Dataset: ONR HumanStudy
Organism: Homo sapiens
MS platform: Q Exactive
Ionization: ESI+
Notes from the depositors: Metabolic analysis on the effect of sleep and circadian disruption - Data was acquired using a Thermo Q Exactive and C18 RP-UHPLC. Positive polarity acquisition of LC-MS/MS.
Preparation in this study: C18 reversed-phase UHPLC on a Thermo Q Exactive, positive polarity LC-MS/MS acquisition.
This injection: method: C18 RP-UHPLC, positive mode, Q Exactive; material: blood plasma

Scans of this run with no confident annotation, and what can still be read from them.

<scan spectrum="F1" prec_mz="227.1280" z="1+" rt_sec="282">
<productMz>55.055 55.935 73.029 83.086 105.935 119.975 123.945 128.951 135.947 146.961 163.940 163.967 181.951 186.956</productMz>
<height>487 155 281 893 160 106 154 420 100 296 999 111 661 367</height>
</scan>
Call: The ion is C12H19O4+. Much of the strong signal is not assigned to this ion.

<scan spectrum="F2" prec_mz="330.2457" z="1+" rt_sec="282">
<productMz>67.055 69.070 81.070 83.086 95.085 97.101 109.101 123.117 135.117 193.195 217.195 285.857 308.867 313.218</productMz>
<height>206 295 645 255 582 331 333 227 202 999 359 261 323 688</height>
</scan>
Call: Mass differences fit NH3 to 313.218. Small ions: 123.117 C9H15+, 109.101 C8H13+, 97.101 C7H13+, 95.085 C7H11+, 83.086 C6H11+, 81.070 C6H9+, 69.070 C5H9+, 67.055 C5H7+. Formula candidates: C18H36NO2S+ (79% of fragment height). The first would be C18H35NO2S as [M+H]+.

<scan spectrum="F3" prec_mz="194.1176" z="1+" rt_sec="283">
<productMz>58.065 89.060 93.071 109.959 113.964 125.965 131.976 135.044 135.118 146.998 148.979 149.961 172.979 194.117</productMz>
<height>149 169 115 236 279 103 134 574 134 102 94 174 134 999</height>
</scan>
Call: Mass differences fit C3H9N to 135.044. Best ion formula, uncertain: C11H16NO2+.

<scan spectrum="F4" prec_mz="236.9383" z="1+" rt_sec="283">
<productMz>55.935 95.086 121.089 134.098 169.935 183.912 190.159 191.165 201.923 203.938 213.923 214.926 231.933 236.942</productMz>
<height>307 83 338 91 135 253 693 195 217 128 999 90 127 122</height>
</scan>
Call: Probably not a sample metabolite as such: iron adduct ion, FeC4H7NO5S+. Estimated probability 0.70.

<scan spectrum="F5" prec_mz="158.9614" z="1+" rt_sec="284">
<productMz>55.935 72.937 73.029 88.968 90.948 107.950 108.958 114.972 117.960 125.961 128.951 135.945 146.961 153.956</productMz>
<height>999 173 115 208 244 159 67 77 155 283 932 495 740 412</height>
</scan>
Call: Likely inorganic or metal-containing ion. Estimated probability 0.80.

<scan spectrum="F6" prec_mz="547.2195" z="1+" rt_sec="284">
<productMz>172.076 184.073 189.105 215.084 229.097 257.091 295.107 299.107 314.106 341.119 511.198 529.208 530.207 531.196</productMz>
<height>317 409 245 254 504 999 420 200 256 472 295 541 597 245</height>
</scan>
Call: Mass differences fit H2O to 529.208, 2 H2O to 511.198.

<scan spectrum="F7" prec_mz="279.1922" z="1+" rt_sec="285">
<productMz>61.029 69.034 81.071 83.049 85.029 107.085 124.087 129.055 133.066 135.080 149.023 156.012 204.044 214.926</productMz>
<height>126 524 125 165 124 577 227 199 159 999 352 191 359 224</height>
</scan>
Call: Small ions: 85.029 C4H5O2+, 81.071 C6H9+, 69.034 C4H5O+, 61.029 C2H5O2+.

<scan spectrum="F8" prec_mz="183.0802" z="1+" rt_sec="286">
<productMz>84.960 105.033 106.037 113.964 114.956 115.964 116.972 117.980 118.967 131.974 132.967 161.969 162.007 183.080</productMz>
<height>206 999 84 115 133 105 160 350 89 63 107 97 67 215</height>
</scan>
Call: Mass differences fit C6H6 to 105.033. Likely Benzophenone, O=C(c1ccccc1)c1ccccc1 (C13H10O, [M+H]+).

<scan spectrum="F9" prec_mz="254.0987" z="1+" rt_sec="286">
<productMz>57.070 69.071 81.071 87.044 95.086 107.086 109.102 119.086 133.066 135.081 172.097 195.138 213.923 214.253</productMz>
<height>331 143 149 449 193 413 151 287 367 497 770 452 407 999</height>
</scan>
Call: Best ion formula, uncertain: C10H17NNaO5+. A better scan would help confirm this. Estimated probability 0.79.

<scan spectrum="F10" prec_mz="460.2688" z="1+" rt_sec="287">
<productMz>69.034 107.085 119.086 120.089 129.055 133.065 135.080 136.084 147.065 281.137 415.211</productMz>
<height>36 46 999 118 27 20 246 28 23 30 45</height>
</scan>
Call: Best ion formula, uncertain: C26H38NO6+. A better scan would help confirm this. Estimated probability 0.76.

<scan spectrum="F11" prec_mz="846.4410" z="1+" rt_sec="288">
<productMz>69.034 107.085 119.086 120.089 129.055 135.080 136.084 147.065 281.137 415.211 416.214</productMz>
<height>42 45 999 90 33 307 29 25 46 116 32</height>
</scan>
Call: Best ion formula, uncertain: C48H64NO12+. This ion alone may not settle the call. Estimated probability 0.70.

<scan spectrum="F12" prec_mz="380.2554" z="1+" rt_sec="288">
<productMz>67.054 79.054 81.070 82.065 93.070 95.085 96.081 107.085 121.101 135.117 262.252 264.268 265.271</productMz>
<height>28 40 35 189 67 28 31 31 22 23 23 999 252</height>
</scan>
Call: Likely the lipid SPBP 18:1;O2 (C18H38NO5P, [M+H]+).

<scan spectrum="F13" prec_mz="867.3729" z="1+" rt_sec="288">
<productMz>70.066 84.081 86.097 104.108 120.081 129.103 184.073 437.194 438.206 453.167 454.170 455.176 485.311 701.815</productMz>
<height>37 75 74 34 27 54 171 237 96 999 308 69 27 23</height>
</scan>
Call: Small ions: 129.103 C6H13N2O+, 86.097 C5H12N+, 84.081 C5H10N+.

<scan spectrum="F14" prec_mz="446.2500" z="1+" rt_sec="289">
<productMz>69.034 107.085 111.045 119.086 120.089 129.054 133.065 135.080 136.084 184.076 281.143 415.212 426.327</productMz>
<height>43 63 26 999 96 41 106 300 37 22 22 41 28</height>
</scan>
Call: C25H36NO6+; most likely C25H32O6 as [M+NH4]+. No structure assigned. Estimated probability 0.89.
Structure candidates for C25H32O6 [M+NH4]+, most likely first: 13% Cc1ccc(C2OC(C(O)CO)C3OC(c4ccc(C)c(C)c4)OC(C)C3O2)cc1C; 9% Cc1ccc(C2OC3COC(c4ccc(C(C)C)cc4)OC3C(C(O)CO)O2)cc1C; 5% Cc1ccc(C2OCC3OC(c4ccc(C(C)C)cc4)OC(C(O)CO)C3O2)cc1C; 73% other

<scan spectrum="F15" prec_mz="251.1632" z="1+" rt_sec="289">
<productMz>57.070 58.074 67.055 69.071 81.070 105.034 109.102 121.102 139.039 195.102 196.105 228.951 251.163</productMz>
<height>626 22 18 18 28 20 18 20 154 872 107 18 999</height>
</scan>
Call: Mass differences fit C4H8 to 195.102. Likely 3,5-Di-Tert-Butyl-4-Hydroxybenzoic Acid, CC(C)(C)c1cc(C(=O)O)cc(C(C)(C)C)c1O (C15H22O3, [M+H]+). Class: Benzene and substituted derivatives. Estimated probability 0.70.
Structure candidates for C15H22O3 [M+H]+, most likely first: 70% 3,5-Di-Tert-Butyl-4-Hydroxybenzoic Acid, CC(C)(C)c1cc(C(=O)O)cc(C(C)(C)C)c1O; 30% other

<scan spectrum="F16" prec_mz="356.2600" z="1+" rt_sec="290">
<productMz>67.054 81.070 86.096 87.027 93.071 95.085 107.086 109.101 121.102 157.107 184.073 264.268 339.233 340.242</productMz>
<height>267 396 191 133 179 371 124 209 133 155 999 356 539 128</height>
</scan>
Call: Mass differences fit NH3 to 339.233. Small ions: 109.101 C8H13+, 95.085 C7H11+, 93.071 C7H9+, 86.096 C5H12N+, 81.070 C6H9+, 67.054 C5H7+.

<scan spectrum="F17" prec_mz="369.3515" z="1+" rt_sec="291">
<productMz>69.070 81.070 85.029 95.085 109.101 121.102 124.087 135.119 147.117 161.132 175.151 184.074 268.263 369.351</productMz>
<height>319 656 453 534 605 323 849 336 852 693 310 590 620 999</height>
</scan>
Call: Small ions: 161.132 C12H17+, 147.117 C11H15+, 109.101 C8H13+, 95.085 C7H11+, 85.029 C4H5O2+, 81.070 C6H9+, 69.070 C5H9+.

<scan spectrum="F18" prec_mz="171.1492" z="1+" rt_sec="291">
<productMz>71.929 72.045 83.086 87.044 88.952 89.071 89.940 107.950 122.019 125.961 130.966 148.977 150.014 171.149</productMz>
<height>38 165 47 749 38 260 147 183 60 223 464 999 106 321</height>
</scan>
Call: Best ion formula, uncertain: C9H19N2O+. Much of the strong signal is not assigned to this ion.

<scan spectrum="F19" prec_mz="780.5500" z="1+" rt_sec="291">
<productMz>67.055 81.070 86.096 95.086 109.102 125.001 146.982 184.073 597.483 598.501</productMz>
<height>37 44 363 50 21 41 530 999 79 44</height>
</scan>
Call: Likely the lipid PC 36:5 (C44H78NO8P, [M+H]+). Estimated probability 0.81.

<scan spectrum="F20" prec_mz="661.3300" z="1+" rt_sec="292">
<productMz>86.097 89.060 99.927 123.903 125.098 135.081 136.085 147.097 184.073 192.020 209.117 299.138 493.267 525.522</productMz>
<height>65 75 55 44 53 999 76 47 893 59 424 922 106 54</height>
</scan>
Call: Small ions: 135.081 C9H11O+, 89.060 C4H9O2+, 86.097 C5H12N+.

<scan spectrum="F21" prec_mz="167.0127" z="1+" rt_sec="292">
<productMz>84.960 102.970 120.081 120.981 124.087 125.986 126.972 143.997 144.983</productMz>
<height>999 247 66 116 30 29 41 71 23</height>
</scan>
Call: Likely inorganic or metal-containing ion. Estimated probability 0.80.

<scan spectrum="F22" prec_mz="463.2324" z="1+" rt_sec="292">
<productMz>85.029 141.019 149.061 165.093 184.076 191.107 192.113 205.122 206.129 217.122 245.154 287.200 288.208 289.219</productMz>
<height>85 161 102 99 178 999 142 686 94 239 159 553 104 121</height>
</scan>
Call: Mass differences fit C6H8O6 to 287.200. Best ion formula, uncertain: C25H35O8+. Estimated probability 0.85.

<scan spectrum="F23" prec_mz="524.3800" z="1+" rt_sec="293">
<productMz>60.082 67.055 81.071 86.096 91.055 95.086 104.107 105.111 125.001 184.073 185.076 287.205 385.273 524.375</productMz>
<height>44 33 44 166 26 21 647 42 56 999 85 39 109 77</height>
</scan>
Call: Small ions: 104.107 C5H14NO+, 86.096 C5H12N+.

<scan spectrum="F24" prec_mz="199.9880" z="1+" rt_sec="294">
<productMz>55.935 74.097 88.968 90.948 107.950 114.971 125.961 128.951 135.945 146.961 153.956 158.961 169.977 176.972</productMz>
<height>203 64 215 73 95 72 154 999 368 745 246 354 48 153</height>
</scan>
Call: Likely inorganic or metal-containing ion. Estimated probability 0.80.

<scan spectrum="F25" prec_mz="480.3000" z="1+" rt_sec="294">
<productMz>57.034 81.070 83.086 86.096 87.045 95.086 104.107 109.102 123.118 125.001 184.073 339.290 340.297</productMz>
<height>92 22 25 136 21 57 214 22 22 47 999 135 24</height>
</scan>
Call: Small ions: 104.107 C5H14NO+, 95.086 C7H11+, 86.096 C5H12N+, 57.034 C3H5O+.

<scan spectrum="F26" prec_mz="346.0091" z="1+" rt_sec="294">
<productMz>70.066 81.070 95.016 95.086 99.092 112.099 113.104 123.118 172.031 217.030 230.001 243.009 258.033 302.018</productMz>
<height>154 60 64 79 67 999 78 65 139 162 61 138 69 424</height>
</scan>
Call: Likely metal adduct ion. Estimated probability 0.58.

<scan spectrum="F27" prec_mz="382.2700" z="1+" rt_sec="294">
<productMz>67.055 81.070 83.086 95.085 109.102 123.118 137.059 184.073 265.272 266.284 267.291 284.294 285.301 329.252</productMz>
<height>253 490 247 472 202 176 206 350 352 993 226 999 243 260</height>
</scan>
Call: Mass differences fit H3PO4 to 284.294. Tentatively the lipid SPBP 18:0;O2 (C18H40NO5P, [M+H]+). Estimated probability 0.64.

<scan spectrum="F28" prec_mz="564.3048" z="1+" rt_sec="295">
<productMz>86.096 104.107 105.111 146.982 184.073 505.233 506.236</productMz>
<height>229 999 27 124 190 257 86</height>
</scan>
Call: Mass differences fit C3H9N to 505.233. Tentatively the lipid LPC 20:5 (C28H48NO7P, [M+Na]+). Estimated probability 0.66.

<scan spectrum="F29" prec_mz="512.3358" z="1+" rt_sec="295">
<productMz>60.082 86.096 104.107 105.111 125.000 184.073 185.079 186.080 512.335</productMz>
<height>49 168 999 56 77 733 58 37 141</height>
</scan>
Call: Tentatively the lipid LPC 16:0;O (C24H50NO8P, [M+H]+). Estimated probability 0.99.
